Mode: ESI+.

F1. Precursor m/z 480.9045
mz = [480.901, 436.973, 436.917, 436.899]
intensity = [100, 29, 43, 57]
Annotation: Likely inorganic or metal-containing ion. Eluted at 19.6 min.

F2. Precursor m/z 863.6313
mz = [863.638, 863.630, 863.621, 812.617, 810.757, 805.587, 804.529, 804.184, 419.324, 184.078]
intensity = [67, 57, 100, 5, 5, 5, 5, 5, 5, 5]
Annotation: Best ion formula, uncertain: C49H88N2O8P+. Eluted at 12.6 min.

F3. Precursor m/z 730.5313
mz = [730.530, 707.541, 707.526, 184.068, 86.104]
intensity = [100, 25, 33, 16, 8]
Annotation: Best ion formula, uncertain: C40H77NO8P+. Eluted at 8.9 min.

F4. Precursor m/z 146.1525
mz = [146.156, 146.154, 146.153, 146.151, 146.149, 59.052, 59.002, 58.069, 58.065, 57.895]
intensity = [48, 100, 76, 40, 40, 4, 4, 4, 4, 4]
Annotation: Best ion formula, uncertain: C8H20NO+. A better scan would help confirm this. Eluted at 16.8 min.

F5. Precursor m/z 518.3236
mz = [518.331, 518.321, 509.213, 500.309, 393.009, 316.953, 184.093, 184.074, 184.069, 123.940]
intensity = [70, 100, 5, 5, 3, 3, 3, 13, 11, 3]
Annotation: A weak lead: LPC 18:3, C26H48NO7P, [M+H]+. Eluted at 1.8 min.

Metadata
Sample origin: Homo sapiens
Study design: Plasma lipidomics of women with cervical intraepithelial neoplasia grades 1 and 2/3, cervical cancer, and healthy controls. The study asks how plasma lipids change along progression from normal to precancer to cancer.
Preparation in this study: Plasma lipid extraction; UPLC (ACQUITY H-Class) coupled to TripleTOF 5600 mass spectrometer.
This injection: material: plasma
Dataset: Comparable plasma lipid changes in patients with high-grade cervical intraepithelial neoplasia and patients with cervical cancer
